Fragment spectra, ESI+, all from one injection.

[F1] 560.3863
large, over 30% | 236.1294 [C13H18NO3+] 448.2654 [C23H39NNaO6+] 500.3734 [C29H51NNaO4+ (C2H4O2 lost)] 560.3903 [C31H55NNaO6+ precursor]
medium, 10 to 30% | 162.1303 163.1139 [C11H15O+] 179.0705 [C10H11O3+] 180.1434 190.1252 [C12H16NO+] 208.1342 [C12H18NO2+] 254.1404 [C13H20NO4+] 303.1538 305.1736 386.2348 [C21H33NNaO4+] 388.2473 [C21H35NNaO4+] 451.2352 501.3763 558.3820
-> Ion C31H55NNaO6+, likely [M+Na]+ of C31H55NO6; structure open. It comes off at 8.0 min.

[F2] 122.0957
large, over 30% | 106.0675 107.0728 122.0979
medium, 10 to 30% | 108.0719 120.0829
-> Tentatively N,N-Dimethylaniline, CN(C)c1ccccc1 (C8H11N, [M+H]+). It comes off at 8.4 min.
Structure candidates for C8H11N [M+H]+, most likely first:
- N,N-Dimethylaniline, CN(C)c1ccccc1 66%
- something else 34%

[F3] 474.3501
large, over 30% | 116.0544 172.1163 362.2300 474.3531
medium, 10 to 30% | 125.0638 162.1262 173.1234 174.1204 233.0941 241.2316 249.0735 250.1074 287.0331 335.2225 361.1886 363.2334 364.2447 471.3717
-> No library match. No confident formula. It comes off at 8.1 min.

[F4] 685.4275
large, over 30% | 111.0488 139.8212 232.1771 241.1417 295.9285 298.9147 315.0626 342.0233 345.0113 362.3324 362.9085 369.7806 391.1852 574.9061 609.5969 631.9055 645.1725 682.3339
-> Tentative composition C42H63NaO4P+. Another ion of the same compound would help confirm this. It comes off at 8.3 min.

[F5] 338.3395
large, over 30% | 95.0849 [C7H11+] 97.0664 [C6H9O+] 97.1017 [C7H13+] 100.0777 [C5H10NO+] 107.0852 [C8H11+] 109.1013 [C8H13+] 111.0808 [C7H11O+] 111.1176 [C8H15+] 114.0914 [C6H12NO+] 121.1019 [C9H13+] 123.1167 [C9H15+] 135.1184 [C10H15+] 139.1171 142.1230 [C8H16NO+] 149.1313 [C11H17+] 156.1414 163.1467 [C12H19+] 296.3383
-> Tentative composition C22H44NO+. It comes off at 8.3 min.

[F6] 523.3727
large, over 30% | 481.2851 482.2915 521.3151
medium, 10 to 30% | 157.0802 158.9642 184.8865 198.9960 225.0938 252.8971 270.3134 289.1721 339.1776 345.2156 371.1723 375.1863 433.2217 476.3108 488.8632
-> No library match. No confident formula. It comes off at 8.2 min.

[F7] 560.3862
large, over 30% | 197.0807 236.1288 500.3734 [C29H51NNaO4+ (C2H4O2 lost)] 560.3914 [C31H55NNaO6+ precursor]
medium, 10 to 30% | 107.0512 [C7H7O+] 107.0847 190.1237 [C12H16NO+] 198.0879 [C11H13NNaO+] 237.1354 [C10H21O6+] 254.1400 303.1554 [C16H24NaO4+] 305.1728 388.2460 [C21H35NNaO4+] 446.2516 [C23H37NNaO6+] 448.2691 [C23H39NNaO6+] 498.3563 501.3782 558.3757
-> Ion C31H55NNaO6+, likely [M+Na]+ of C31H55NO6; structure open. It comes off at 8.0 min.

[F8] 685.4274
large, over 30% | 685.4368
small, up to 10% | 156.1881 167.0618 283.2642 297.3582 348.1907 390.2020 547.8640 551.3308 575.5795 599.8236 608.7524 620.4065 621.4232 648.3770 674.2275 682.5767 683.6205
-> Tentative composition C42H63NaO4P+. Another ion of the same compound would help confirm this. It comes off at 8.3 min.

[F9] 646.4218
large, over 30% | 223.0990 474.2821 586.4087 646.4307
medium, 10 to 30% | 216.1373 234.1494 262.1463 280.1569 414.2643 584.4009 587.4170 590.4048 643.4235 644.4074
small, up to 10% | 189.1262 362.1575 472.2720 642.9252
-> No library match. Candidate ion formulas, none certain: C37H61NO6P+ 0.08. Neutral losses: C2H4O2 to 586.4087. It comes off at 8.0 min.

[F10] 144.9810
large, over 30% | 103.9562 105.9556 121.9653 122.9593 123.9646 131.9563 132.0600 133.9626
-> Reads as inorganic or metal-containing ion. It comes off at 8.4 min.

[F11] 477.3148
large, over 30% | 125.0609 [C7H9O2+] 153.0559 [C8H9O3+] 171.0665 [C8H11O4+] 477.3204 [C26H46NaO6+ precursor]
medium, 10 to 30% | 107.0501 [C7H7O+] 135.0444 [C8H7O2+] 305.1739 [C16H26NaO4+] 365.1966 [C18H30NaO6+] 417.2992 [C24H42NaO4+ (C2H4O2 lost)]
small, up to 10% | 97.0643 154.0600 172.0673 193.0434 253.0690 306.1770 366.1920 418.3047
-> Ion C26H46NaO6+, likely [M+Na]+ of C26H46O6; structure open. It comes off at 8.0 min.
Structure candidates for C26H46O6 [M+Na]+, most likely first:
- CCCCC(CC)COC(=O)C1CCC(OC(C)=O)CC1C(=O)OCC(CC)CCCC (in silico) 6%
- CCCCC(CC)COC(=O)C1CC(OC(C)=O)CC(C(=O)OCC(CC)CCCC)C1 (in silico) 4%
- something else 90%

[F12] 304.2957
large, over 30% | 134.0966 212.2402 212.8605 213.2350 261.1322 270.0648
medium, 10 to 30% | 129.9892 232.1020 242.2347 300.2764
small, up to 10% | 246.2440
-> The ion is C21H38N+. This scan alone may not settle the call. It comes off at 8.2 min.

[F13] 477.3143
large, over 30% | 125.0611 [C7H9O2+] 153.0554 [C8H9O3+] 171.0668 [C8H11O4+] 365.1949 [C18H30NaO6+] 477.3192 [C26H46NaO6+ precursor]
medium, 10 to 30% | 135.0443 [C8H7O2+] 154.0587 305.1734 [C16H26NaO4+] 417.2978 [C24H42NaO4+ (C2H4O2 lost)]
small, up to 10% | 97.0644 107.0504 [C7H7O+] 126.0645 172.0696 253.0717 306.1820 321.1115 366.2008 418.2962
-> Ion C26H46NaO6+, likely [M+Na]+ of C26H46O6; structure open. It comes off at 8.0 min.
Structure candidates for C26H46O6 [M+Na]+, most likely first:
- CCCCC(CC)COC(=O)C1CCC(OC(C)=O)CC1C(=O)OCC(CC)CCCC (in silico) 6%
- CCCCC(CC)COC(=O)C1CC(OC(C)=O)CC(C(=O)OCC(CC)CCCC)C1 (in silico) 4%
- something else 90%

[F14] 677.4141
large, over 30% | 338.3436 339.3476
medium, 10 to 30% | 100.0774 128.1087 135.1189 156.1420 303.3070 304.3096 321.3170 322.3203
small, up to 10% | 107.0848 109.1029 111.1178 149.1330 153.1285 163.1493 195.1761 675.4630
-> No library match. No confident formula. Fragments with one fitting formula: 163.1493 C12H19+, 135.1189 C10H15+, 111.1178 C8H15+, 109.1029 C8H13+. It comes off at 8.3 min.

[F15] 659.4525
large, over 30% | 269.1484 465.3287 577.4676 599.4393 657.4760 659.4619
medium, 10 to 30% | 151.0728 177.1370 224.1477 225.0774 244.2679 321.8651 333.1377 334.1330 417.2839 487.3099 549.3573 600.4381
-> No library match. No confident formula. Neutral losses: C2H4O2 to 599.4393. It comes off at 8.2 min.

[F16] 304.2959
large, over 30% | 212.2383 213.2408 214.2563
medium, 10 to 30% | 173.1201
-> The ion is C21H38N+. This scan alone may not settle the call. It comes off at 8.1 min.

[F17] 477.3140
large, over 30% | 153.0554 [C8H9O3+] 365.1916 [C18H30NaO6+] 477.3177 [C26H46NaO6+ precursor]
medium, 10 to 30% | 171.0667 [C8H11O4+] 253.0692 305.1772 366.1986
small, up to 10% | 125.0549 130.9710 150.0900 153.0869 154.0591 211.1357 [C12H19O3+] 222.8117 243.1239 [C12H19O5+] 272.0039 334.9746 417.3077
-> Ion C26H46NaO6+, likely [M+Na]+ of C26H46O6; structure open. This scan alone may not settle the call. It comes off at 8.0 min.

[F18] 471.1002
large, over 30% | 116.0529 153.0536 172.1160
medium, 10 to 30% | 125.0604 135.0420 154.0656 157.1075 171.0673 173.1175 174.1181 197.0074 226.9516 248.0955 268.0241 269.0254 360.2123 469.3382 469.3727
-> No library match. No confident formula. Neutral losses: C8H13NO5 to 268.0241. It comes off at 8.0 min.

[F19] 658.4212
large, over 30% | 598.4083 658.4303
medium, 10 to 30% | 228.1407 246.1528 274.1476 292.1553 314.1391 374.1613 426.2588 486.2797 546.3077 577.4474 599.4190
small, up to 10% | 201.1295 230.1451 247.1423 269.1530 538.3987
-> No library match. No confident formula. Neutral losses: C2H4O2 to 598.4083. It comes off at 8.1 min.

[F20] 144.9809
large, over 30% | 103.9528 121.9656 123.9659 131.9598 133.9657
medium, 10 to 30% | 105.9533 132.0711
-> Reads as inorganic or metal-containing ion. This scan alone may not settle the call. It comes off at 8.1 min.

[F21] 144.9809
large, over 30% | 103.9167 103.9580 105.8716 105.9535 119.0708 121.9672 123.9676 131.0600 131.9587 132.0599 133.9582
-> Reads as inorganic or metal-containing ion. This scan alone may not settle the call. It comes off at 8.4 min.

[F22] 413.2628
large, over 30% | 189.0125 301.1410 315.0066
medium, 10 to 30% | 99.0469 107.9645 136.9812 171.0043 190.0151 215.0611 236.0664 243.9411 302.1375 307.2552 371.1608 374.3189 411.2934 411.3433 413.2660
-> Tentative composition C24H38NaO4+. Much of the strong signal is not assigned to this ion. It comes off at 8.1 min.

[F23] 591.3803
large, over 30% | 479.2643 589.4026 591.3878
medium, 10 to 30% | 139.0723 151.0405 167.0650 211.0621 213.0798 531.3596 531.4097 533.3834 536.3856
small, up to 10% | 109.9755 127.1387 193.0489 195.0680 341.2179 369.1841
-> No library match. No confident formula. Neutral losses: C2H4O2 to 531.3596. It comes off at 8.4 min.

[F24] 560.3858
large, over 30% | 236.1283 560.3898 [C31H55NNaO6+ precursor]
medium, 10 to 30% | 162.1335 163.1129 [C11H15O+] 179.0704 190.1208 [C10H17NNaO+] 216.0999 234.1156 [C13H16NO3+] 252.1219 276.1165 388.2483 [C21H35NNaO4+] 448.2670 [C23H39NNaO6+] 449.2718 452.2269 500.3705 [C29H51NNaO4+ (C2H4O2 lost)] 503.3407 [C28H48NaO6+ (C3H7N lost)] 558.3887 558.4413
-> Ion C31H55NNaO6+, likely [M+Na]+ of C31H55NO6; structure open. This scan alone may not settle the call. It comes off at 8.0 min.

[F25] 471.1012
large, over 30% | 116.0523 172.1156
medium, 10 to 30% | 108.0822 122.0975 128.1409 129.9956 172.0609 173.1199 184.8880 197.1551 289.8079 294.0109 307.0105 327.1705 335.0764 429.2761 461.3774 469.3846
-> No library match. No confident formula. Fragments with one fitting formula: 122.0975 C8H12N+, 108.0822 C7H10N+. It comes off at 8.3 min.

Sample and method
MS platform: maXis
Preparation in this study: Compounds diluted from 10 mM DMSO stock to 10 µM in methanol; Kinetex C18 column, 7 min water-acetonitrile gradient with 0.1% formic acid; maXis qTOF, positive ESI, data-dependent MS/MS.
Sample metadata: material: natural product library compound MLS001140964; method: Bruker maXis qTOF, positive ESI, C18 reversed phase LC-MS/MS; run type: standard
Study: NIH Natural Products Library
